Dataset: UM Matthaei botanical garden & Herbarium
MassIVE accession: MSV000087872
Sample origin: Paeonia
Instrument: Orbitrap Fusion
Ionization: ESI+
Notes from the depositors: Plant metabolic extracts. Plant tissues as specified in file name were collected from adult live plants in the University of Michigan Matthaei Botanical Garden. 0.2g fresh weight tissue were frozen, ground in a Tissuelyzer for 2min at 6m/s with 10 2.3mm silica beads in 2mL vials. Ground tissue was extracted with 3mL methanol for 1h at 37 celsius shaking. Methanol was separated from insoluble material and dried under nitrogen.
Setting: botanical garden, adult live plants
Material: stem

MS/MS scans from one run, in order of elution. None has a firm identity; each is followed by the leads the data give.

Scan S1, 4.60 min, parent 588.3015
85.0289 20 C4H5O2+
145.0497 17 C6H9O4+
180.0868 30 C6H14NO5+
183.0287 31 C8H7O5+
187.1482 37 C14H19+
191.1793 96 C14H23+
355.1901 37
373.2006 100
391.2105 20 C22H31O6+
426.2479 15 C22H36NO7+
-> The ion is C28H46NO12+. (p = 0.98)

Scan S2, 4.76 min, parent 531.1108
105.0340 21 C7H5O+
185.0423 14 C6H10NaO5+
185.0562 3
353.0266 7 C16H10NaO8+
368.0499 7 C17H13NaO8+•
369.0585 24 C17H14NaO8+
369.0983 5 C20H17O7+
472.0941 5
513.0438 7
531.1111 100 precursor
-> [M+Na]+ of C23H24O13; a weak lead is Syringetin-3-O-glucoside, COc1cc(-c2oc3cc(O)cc(O)c3c(=O)c2OC2OC(CO)C(O)C(O)C2O)cc(OC)c1O or something close to it. A better scan would help confirm this. (p = 0.63).
Ranked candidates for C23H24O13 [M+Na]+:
- Syringetin-3-O-glucoside, COc1cc(-c2oc3cc(O)cc(O)c3c(=O)c2OC2OC(CO)C(O)C(O)C2O)cc(OC)c1O 15%
- COc1cc2oc(-c3ccc(O)c(O)c3)c(OC)c(=O)c2c(O)c1OC1OC(CO)C(O)C(O)C1O 3%
- not listed 82%

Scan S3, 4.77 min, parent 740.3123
105.0338 23 C7H5O+
153.0179 16 C7H5O4+
180.0862 10 C6H14NO5+
189.1640 12 C14H21+
327.1956 36 C21H27O3+
335.4144 12
345.2054 12 C21H29O4+
355.1896 13 C22H27O4+
373.2003 100 C22H29O5+
500.1424 35 C21H26NO13+
-> Best ion formula, uncertain: C35H50NO16+. (p = 0.59)

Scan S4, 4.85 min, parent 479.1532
85.0290 6 C4H5O2+
177.0546 4
317.0653 100 C16H13O7+
443.1311 9
461.1416 21
479.1495 16 precursor
-> Likely formula C23H26O11 ([M+H]+, ion C23H27O11+). A better scan would help confirm this. (p = 0.72)

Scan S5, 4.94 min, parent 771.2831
63.0048 4
153.0183 59 C7H5O4+
305.0247 6
545.2007 7
573.1919 8 C27H34NaO12+
574.2020 19 C27H35NaO12+•
598.9973 6
703.4360 7
771.2810 100 precursor
-> Likely formula C37H48O16 ([M+Na]+, ion C37H48NaO16+). A better scan would help confirm this. (p = 0.87).
Ranked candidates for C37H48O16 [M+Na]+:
- COc1cc(C(OC2OC(CO)C(O)C(O)C2O)C(CO)Oc2c(OC)cc(C3Oc4c(OC)cc(CCCO)cc4C3CO)cc2OC)ccc1O (in silico) 9%
- COc1cc(C(O)C(COC2OC(CO)C(O)C(O)C2O)Oc2c(OC)cc(C3Oc4c(OC)cc(CCCO)cc4C3CO)cc2OC)ccc1O (in silico) 3%
- not listed 88%

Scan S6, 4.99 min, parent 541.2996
85.0288 4
99.0445 7 C5H7O2+
267.1741 4 C19H23O+
285.1848 11 C19H25O2+
303.1946 13 C19H27O3+
325.2156 11
343.2259 16 C22H31O3+
361.2359 3
379.2474 100 C22H35O5+
541.3004 5 precursor
-> Likely formula C28H44O10 ([M+H]+, ion C28H45O10+). (p = 0.77)

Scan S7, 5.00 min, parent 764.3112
137.0597 19 C8H9O2+
151.0388 52 C8H7O3+
179.0704 7 C10H11O3+
181.0495 12 C9H9O4+
191.0702 100 C11H11O3+
205.0858 9 C12H13O3+
263.0919 22 C14H15O5+
355.1179 13 C20H19O6+
369.1351 9 C21H21O6+
387.1437 45 C21H23O7+
-> [M+NH4]+ of C37H46O16; a weak lead is COc1cc(C2OC(c3cc(OC)c(OC(CO)C(O)c4ccc(OC5OC(CO)C(O)C(O)C5O)c(OC)c4)c(OC)c3)C3COCC23)ccc1O or something close to it. (p = 0.52)

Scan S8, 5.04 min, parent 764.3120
137.0595 14 C8H9O2+
151.0392 40 C8H7O3+
179.0701 6 C10H11O3+
181.0491 16 C9H9O4+
191.0702 100 C11H11O3+
203.0701 8 C12H11O3+
263.0901 21
355.1167 13 C20H19O6+
369.1336 8 C21H21O6+
387.1431 53 C21H23O7+
-> [M+NH4]+ of C37H46O16; a weak lead is COc1cc(C2OC(c3cc(OC)c(OC(CO)C(O)c4ccc(OC5OC(CO)C(O)C(O)C5O)c(OC)c4)c(OC)c3)C3COCC23)ccc1O or something close to it. Class: Lignan glycosides. (p = 0.52)

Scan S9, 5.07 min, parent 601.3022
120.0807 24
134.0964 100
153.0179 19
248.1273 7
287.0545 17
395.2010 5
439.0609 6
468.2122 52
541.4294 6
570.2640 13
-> Small ions: 134.0964 C9H12N+, 120.0807 C8H10N+. Possible markers: 120.0807 (phenylalanine immonium).

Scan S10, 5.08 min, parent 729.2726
123.9466 7
153.0184 9 C7H5O4+
185.0422 25 C6H10NaO5+
211.1125 7 C15H15O+
505.2192 10 C28H34NaO7+
521.2180 8 C30H33O8+
523.2274 12
567.2200 68 C29H36NaO10+
640.2299 8
729.2723 100 precursor
-> Likely formula C35H46O15 ([M+Na]+, ion C35H46NaO15+). (p = 0.81)

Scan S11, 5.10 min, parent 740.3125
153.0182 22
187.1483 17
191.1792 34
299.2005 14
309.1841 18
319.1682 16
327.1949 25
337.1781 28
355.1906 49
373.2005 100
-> Tentative formulas, best first: C35H50NO16+ (94% of fragment height). Top candidate: [M+NH4]+ of C35H46O16. Assuming C35H50NO16+: assigned ions: 373.2005 C22H29O5+, 355.1906 C22H27O4+, 327.1949 C21H27O3+, 319.1682 C22H23O2+, 309.1841 C21H25O2+, 299.2005 C20H27O2+, 191.1792 C14H23+, 187.1483 C14H19+, 153.0182 C7H5O4+.

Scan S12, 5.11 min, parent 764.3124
137.0598 16 C8H9O2+
151.0389 42 C8H7O3+
167.0702 8 C9H11O3+
181.0492 13 C9H9O4+
191.0701 100 C11H11O3+
263.0910 21 C14H15O5+
327.1219 8 C19H19O5+
355.1167 14 C20H19O6+
369.1332 8 C21H21O6+
387.1435 56 C21H23O7+
-> [M+NH4]+ of C37H46O16; a weak lead is COc1cc(C2OC(c3cc(OC)c(OC(CO)C(O)c4ccc(OC5OC(CO)C(O)C(O)C5O)c(OC)c4)c(OC)c3)C3COCC23)ccc1O or something close to it. (p = 0.52)

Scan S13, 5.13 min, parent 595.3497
60.0815 7 C3H10N+
86.0969 13 C5H12N+
148.1120 3 C10H14N+
190.1224 4 C12H16NO+
207.1491 9 C12H19N2O+
248.1278 5 C14H18NO3+
423.1917 3 C24H27N2O5+
536.2753 30 C30H38N3O6+ loss of C3H9N
567.3537 51 C32H47N4O5+ loss of CO
595.3486 100 precursor
-> Best ion formula, uncertain: C33H47N4O6+. (p = 0.51)

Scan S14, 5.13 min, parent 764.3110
137.0599 20 C8H9O2+
151.0388 49 C8H7O3+
179.0701 9 C10H11O3+
181.0494 24 C9H9O4+
191.0701 100 C11H11O3+
205.0860 8 C12H13O3+
235.0970 10 C13H15O4+
263.0910 29 C14H15O5+
355.1167 15 C20H19O6+
387.1435 71 C21H23O7+
-> [M+NH4]+ of C37H46O16; a weak lead is COc1cc(C2OC(c3cc(OC)c(OC(CO)C(O)c4ccc(OC5OC(CO)C(O)C(O)C5O)c(OC)c4)c(OC)c3)C3COCC23)ccc1O or something close to it. (p = 0.52)

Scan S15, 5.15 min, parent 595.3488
60.0816 6 C3H10N+
86.0970 11 C5H12N+
190.1223 4 C12H16NO+
207.1495 8 C12H19N2O+
248.1275 7 C14H18NO3+
347.0758 5
423.1896 4 C24H27N2O5+
536.2751 25 C30H38N3O6+ loss of C3H9N
567.3539 51 C32H47N4O5+ loss of CO
595.3486 100 precursor
-> Best ion formula, uncertain: C33H47N4O6+. (p = 0.51)

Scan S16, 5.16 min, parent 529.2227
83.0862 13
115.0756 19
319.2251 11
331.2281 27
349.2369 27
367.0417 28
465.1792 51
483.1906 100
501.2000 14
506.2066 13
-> Small ions: 115.0756 C6H11O2+, 83.0862 C6H11+.

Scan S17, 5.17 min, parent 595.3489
86.0970 11 C5H12N+
127.0390 4 C6H7O3+
148.1126 4 C10H14N+
190.1225 4 C12H16NO+
207.1493 9 C12H19N2O+
248.1282 7 C14H18NO3+
347.0760 61
536.2764 34 C30H38N3O6+ loss of C3H9N
567.3532 60 C32H47N4O5+ loss of CO
595.3504 100 precursor
-> Best ion formula, uncertain: C33H47N4O6+. (p = 0.51)

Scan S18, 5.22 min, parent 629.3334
60.0815 10 C3H10N+
120.0808 27 C8H10N+
148.1118 5 C10H14N+
190.1224 6 C12H16NO+
207.1489 14 C12H19N2O+
248.1277 8 C14H18NO3+
395.1960 6 C23H27N2O4+
570.2591 34 C33H36N3O6+ loss of C3H9N
601.3375 59 C35H45N4O5+ loss of CO
629.3322 100 precursor
-> Best ion formula, uncertain: C36H45N4O6+. (p = 0.51)

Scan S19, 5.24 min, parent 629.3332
60.0816 9 C3H10N+
120.0809 22 C8H10N+
148.1120 5 C10H14N+
190.1225 6 C12H16NO+
207.1491 13 C12H19N2O+
236.1277 5 C13H18NO3+
248.1279 6 C14H18NO3+
570.2599 39 C33H36N3O6+ loss of C3H9N
601.3378 60 C35H45N4O5+ loss of CO
629.3327 100 precursor
-> Best ion formula, uncertain: C36H45N4O6+. (p = 0.51)

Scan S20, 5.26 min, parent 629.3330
60.0814 8 C3H10N+
120.0809 27 C8H10N+
148.0753 6 C9H10NO+
190.1233 6 C12H16NO+
207.1489 9 C12H19N2O+
248.1278 6 C14H18NO3+
395.1961 5 C23H27N2O4+
570.2614 31 C33H36N3O6+ loss of C3H9N
601.3375 56 C35H45N4O5+ loss of CO
629.3327 100 precursor
-> Best ion formula, uncertain: C36H45N4O6+. (p = 0.51)

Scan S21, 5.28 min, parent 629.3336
120.0808 6 C8H10N+
207.1491 3 C12H19N2O+
395.1984 2 C23H27N2O4+
430.2453 2
467.0593 11
514.2718 2 C31H36N3O4+
542.2618 2
570.2578 22 C33H36N3O6+ loss of C3H9N
601.3383 37 C35H45N4O5+ loss of CO
629.3330 100 precursor
-> Best ion formula, uncertain: C36H45N4O6+. (p = 0.51)

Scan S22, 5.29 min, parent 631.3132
120.0809 25 C8H10N+
148.1119 100 C10H14N+
192.1017 29 C11H14NO2+
237.0866 3
329.1491 9 C18H21N2O4+
341.1491 9 C19H21N2O4+
570.2596 12 C33H36N3O6+ loss of C2H7NO
631.3116 12 precursor
-> Likely formula C35H42N4O7 ([M+H]+, ion C35H43N4O7+). (p = 0.77)

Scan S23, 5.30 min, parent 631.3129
120.0809 27 C8H10N+
148.1120 100 C10H14N+
165.1021 4
192.1017 30 C11H14NO2+
237.0875 4
313.2515 3
329.1488 7 C18H21N2O4+
341.1489 9 C19H21N2O4+
570.2584 13 C33H36N3O6+ loss of C2H7NO
631.3123 16 precursor
-> Likely formula C35H42N4O7 ([M+H]+, ion C35H43N4O7+). Class: Carboxylic acids and derivatives. (p = 0.77)

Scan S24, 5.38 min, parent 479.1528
64.9625 3
152.8880 4
309.9032 4
317.0647 12 C14H14NaO7+
325.1226 4
369.7354 4
422.1996 4
461.1413 100 C21H26NaO10+ loss of H2O
479.1508 38 precursor
-> Best ion formula, uncertain: C21H28NaO11+. (p = 0.74)

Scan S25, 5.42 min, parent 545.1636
58.9678 2
82.9283 3
214.2443 3
317.0835 18 C11H18NaO9+
345.1075 3
383.1488 5
454.3619 3
493.9778 3
545.1617 100 precursor
-> Best ion formula, uncertain: C25H30NaO12+. (p = 0.51)

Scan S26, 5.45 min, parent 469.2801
85.0288 36 C4H5O2+
187.1479 18 C14H19+
199.1476 28 C15H19+
203.1790 25 C15H23+
221.1896 28 C15H25O+
231.1739 45 C16H23O+
243.2100 18 C18H27+
253.1946 41 C19H25+
271.2054 100 C19H27O+
289.2161 78 C19H29O2+
-> Best ion formula, uncertain: C25H41O8+. (p = 0.89)

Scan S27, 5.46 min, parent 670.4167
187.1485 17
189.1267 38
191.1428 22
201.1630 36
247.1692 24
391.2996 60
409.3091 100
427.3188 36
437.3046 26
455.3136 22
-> The ion is C35H60NO11+.

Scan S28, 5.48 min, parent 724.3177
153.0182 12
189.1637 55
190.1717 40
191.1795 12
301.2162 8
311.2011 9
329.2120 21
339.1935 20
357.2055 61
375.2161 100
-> Tentative formulas, best first: C35H50NO15+ (94% of fragment height). Top candidate: [M+NH4]+ of C35H46O15. Assuming C35H50NO15+: main product ions: 375.2161 C22H31O5+, 357.2055 C22H29O4+, 329.2120 C21H29O3+, 311.2011 C21H27O2+, 301.2162 C20H29O2+, 191.1795 C14H23+, 189.1637 C14H21+, 153.0182 C7H5O4+.

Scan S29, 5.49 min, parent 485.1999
237.1456 12 C12H22NaO3+
381.1869 3
399.1986 14 C18H32NaO8+ loss of C3H2O3
425.0838 9
426.0871 66
441.2090 72 C20H34NaO9+ loss of CO2
443.0958 2
444.0979 19
485.1988 100 precursor
-> Best ion formula, uncertain: C21H34NaO11+. (p = 0.58)

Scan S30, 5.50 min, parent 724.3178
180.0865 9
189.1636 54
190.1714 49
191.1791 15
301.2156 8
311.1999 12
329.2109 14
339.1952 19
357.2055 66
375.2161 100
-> Tentative formulas, best first: C35H50NO15+ (100% of fragment height). Top candidate: [M+NH4]+ of C35H46O15. Assuming C35H50NO15+: fragment formulas: 375.2161 C22H31O5+, 357.2055 C22H29O4+, 339.1952 C22H27O3+, 329.2109 C21H29O3+, 311.1999 C21H27O2+, 301.2156 C20H29O2+, 191.1791 C14H23+, 189.1636 C14H21+, 180.0865 C6H14NO5+.
